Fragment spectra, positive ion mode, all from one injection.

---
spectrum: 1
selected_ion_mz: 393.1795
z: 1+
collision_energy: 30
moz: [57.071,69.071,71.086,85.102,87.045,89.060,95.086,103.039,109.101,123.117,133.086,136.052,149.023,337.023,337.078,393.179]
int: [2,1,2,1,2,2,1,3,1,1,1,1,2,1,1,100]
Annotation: Small ions: 109.101 C8H13+, 103.039 C4H7O3+, 95.086 C7H11+, 89.060 C4H9O2+, 87.045 C4H7O2+, 85.102 C6H13+, 71.086 C5H11+, 69.071 C5H9+. No confident formula. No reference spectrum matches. RT = 375 s

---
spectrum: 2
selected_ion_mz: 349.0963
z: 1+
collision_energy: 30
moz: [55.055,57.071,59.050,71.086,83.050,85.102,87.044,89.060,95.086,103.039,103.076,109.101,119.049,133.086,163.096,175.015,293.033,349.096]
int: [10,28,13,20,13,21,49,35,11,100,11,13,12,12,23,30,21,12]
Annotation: Small ions: 133.086 C6H13O3+, 109.101 C8H13+, 103.076 C5H11O2+, 103.039 C4H7O3+, 95.086 C7H11+, 89.060 C4H9O2+, 87.044 C4H7O2+, 85.102 C6H13+, 83.050 C5H7O+, 71.086 C5H11+. Formula candidates: C14H23O6P2+ (81% of fragment height). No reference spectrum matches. The spectrum may be mixed. RT = 374 s

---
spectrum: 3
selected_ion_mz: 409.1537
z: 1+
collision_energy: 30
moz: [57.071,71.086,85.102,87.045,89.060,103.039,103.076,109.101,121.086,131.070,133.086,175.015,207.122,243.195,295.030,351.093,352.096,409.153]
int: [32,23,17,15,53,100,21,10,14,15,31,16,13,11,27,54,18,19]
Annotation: Small ions: 133.086 C6H13O3+, 131.070 C6H11O3+, 121.086 C5H13O3+, 109.101 C8H13+, 103.076 C5H11O2+, 103.039 C4H7O3+, 89.060 C4H9O2+, 87.045 C4H7O2+, 85.102 C6H13+, 71.086 C5H11+. No confident formula. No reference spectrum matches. RT = 378 s

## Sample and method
Sample origin: Cricetulus griseus
MS platform: Thermo Q Exactive Orbitrap
Material: Golgi membrane from CHO cells
Extract: acidified chloroform/methanol (1:2)
Run details: chromatography: Reversed phase; ACQUITY BEH C8 column (2.1 × 100 mm, 1.7 µm); Golgi membrane sample
Dataset: Analysis of short chain phosphatidylcholine (PC) on the Golgi membrane
Accession: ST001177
